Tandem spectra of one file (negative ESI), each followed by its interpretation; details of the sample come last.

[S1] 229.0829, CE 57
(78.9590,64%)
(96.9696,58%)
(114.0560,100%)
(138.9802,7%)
Tentative composition C9H13N2O5-. Much of the strong signal is not assigned to this ion. Elutes at 9.1 min.

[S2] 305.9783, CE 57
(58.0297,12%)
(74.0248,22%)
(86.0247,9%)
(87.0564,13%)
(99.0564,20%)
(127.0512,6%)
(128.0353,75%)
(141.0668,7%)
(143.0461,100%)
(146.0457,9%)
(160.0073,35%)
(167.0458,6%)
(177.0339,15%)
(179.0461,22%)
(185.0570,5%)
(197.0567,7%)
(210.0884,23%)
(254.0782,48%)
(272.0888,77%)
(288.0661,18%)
No confident match or formula. The spectrum may be mixed. Elutes at 9.0 min.

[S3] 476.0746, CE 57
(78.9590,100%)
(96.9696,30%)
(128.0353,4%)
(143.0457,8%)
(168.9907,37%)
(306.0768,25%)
Tentative formulas, best first: C13H23N3O12PS- 0.16. Elutes at 9.0 min.

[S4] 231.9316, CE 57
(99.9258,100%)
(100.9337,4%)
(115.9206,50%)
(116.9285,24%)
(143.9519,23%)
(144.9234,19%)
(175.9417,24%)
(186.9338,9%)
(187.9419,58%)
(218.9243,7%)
Reads as inorganic or metal-containing ion. Elutes at 9.0 min.

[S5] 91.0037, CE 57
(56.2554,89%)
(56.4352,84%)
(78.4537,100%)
Tentative composition C2H3O4-. A better scan would help confirm this. Much of the strong signal is not assigned to this ion. Elutes at 9.0 min.

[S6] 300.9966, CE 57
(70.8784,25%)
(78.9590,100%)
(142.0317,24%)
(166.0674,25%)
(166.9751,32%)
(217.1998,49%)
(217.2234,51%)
Peaks explained: 166.9751 C3H4O6P-, 78.9590 O3P-. Tentative composition C7H10O11P-. Much of the strong signal is not assigned to this ion. Elutes at 9.1 min.

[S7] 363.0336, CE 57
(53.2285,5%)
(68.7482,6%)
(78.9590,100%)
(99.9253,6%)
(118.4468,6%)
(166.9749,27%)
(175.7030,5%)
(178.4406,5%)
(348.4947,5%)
The ion is C9H16O13P-. A better scan would help confirm this. Elutes at 9.1 min.
Ranked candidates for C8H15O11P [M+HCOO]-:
3-deoxy-8-O-phosphono-manno-oct-2-ulosonic acid, O=C(O)C(=O)CC(O)C(O)C(O)C(O)COP(=O)(O)O (21%)
something else (79%)

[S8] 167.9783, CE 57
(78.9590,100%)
Reads as inorganic or metal-containing ion. Elutes at 9.1 min.

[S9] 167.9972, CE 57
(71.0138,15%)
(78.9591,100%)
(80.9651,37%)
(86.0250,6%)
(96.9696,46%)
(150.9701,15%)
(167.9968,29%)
Fragments: 150.9701 C3H3O5S-, 80.9651 HO3S-, 71.0138 C3H3O2-. C3H7NO5S, seen as [M-H]-; assigned to cysteic acid, NC(CS(=O)(=O)O)C(=O)O. Much of the strong signal is not assigned to this ion. Elutes at 9.0 min.

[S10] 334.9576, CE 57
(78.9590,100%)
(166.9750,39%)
Assigned ions: 166.9750 C3H4O6P-, 78.9590 O3P-. Tentative composition C6H9O12P2-. Elutes at 9.1 min.

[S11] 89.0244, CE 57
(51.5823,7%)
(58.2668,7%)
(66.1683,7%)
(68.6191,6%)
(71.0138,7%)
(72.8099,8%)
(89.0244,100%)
The ion is C3H5O3-. A better scan would help confirm this. Elutes at 9.1 min.

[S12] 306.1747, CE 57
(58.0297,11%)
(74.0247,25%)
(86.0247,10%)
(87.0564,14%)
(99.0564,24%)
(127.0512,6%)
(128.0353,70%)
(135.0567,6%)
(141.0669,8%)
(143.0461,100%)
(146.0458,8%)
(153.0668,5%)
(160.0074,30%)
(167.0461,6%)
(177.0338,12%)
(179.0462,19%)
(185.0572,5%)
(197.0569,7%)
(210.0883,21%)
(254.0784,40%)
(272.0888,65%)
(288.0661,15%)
No confident match or formula. The spectrum may be mixed. Elutes at 9.0 min.

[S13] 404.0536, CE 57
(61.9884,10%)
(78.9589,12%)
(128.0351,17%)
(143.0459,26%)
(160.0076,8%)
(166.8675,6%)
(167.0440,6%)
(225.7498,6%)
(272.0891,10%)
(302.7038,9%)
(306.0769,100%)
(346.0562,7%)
Tentative formulas, best first: C10H19N3O10PS- 0.25. Neutral losses: H3PO4 to 306.0769. Elutes at 9.0 min.

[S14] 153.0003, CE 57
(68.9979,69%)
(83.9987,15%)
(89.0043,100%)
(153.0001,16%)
Fragment formulas: 89.0043 C3H2FO2-, 68.9979 C3HO2-. C4H3F2O4-; most likely C4H4F2O4 as [M-H]-. No structure assigned. Class: Carboxylic acids and derivatives. Elutes at 9.0 min.
Ranked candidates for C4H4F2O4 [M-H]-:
2,2-difluorobutanedioic acid, O=C(O)CC(F)(F)C(=O)O (33%)
3-fluoro-4-fluorooxy-4-oxobutanoic acid, O=C(O)CC(F)C(=O)OF (4%)
something else (63%)

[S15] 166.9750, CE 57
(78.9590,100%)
The ion is C3H4O6P-. May be an in-source fragment. Elutes at 9.0 min.

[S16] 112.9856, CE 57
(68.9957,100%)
C2F3O2-; most likely C2HF3O2 as [M-H]-. No structure assigned. Class: Carboxylic acids and derivatives. A better scan would help confirm this. Elutes at 9.1 min.
Ranked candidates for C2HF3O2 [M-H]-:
Trifluoroacetic acid, O=C(O)C(F)(F)F (47%)
2,2-difluoro-2-hydroxyacetyl fluoride, O=C(F)C(O)(F)F (8%)
difluoromethyl carbonofluoridate, O=C(F)OC(F)F (4%)
something else (41%)

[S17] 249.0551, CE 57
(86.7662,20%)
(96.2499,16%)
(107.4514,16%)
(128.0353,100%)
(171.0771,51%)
Fragments: 171.0771 C7H11N2O3-, 128.0353 C5H6NO3-. [M-H]- of C8H14N2O5S, probably gamma-Glutamylcysteine, NC(CCC(=O)NC(CS)C(=O)O)C(=O)O. Class: Carboxylic acids and derivatives. Elutes at 9.1 min.
Ranked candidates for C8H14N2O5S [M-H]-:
gamma-Glutamylcysteine, NC(CCC(=O)NC(CS)C(=O)O)C(=O)O (80%)
something else (20%)

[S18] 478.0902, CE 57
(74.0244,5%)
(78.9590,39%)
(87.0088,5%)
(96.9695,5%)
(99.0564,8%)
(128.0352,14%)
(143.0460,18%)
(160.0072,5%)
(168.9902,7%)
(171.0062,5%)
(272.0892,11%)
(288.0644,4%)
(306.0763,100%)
Unknown. Elutes at 9.0 min.

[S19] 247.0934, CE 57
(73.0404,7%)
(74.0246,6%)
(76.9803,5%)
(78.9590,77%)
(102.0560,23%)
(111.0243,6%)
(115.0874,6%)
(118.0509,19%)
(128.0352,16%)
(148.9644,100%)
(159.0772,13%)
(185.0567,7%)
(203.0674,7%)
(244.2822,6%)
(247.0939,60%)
Fragment formulas: 118.0509 C4H8NO3-, 102.0560 C4H8NO2-. The ion is C9H15N2O6-. Much of the strong signal is not assigned to this ion. Elutes at 9.1 min.

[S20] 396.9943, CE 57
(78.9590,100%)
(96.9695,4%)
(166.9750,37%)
Reads as inorganic or metal-containing ion. Elutes at 9.1 min.

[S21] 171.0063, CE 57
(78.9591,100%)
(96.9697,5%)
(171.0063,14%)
Fragment formulas: 96.9697 H2O4P-, 78.9591 O3P-. Tentatively Glycerol 3-phosphate, O=P(O)(O)OCC(O)CO (C3H9O6P, [M-H]-). Elutes at 9.0 min.
Ranked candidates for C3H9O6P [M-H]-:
Glycerol 3-phosphate, O=P(O)(O)OCC(O)CO (53%)
Glycerol 2-phosphate, O=P(O)(O)OC(CO)CO (23%)
something else (24%)

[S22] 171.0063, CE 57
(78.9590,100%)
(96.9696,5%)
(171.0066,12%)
Peaks explained: 96.9696 H2O4P-, 78.9590 O3P-. Tentatively Glycerol 3-phosphate, O=P(O)(O)OCC(O)CO (C3H9O6P, [M-H]-). Elutes at 9.1 min.
Ranked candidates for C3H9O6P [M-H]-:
Glycerol 3-phosphate, O=P(O)(O)OCC(O)CO (53%)
Glycerol 2-phosphate, O=P(O)(O)OC(CO)CO (23%)
something else (24%)

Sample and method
Species: Homo sapiens; Rickettsia parkeri
Instrument: Thermo Q Exactive HF hybrid Orbitrap
Preparation in this study: Cells washed in PBS, scraped, extracted in ice-cold methanol with internal lipid standards; HILIC metabolomics and lipidomics on Q Exactive HF, positive and negative mode separately, full MS-ddMS2.
Sample: material: A549 cells; time: 4 days; strain: A549; treatment: Rickettsia parkeri infection; genotype: Rickettsia parkeri & human
Dataset: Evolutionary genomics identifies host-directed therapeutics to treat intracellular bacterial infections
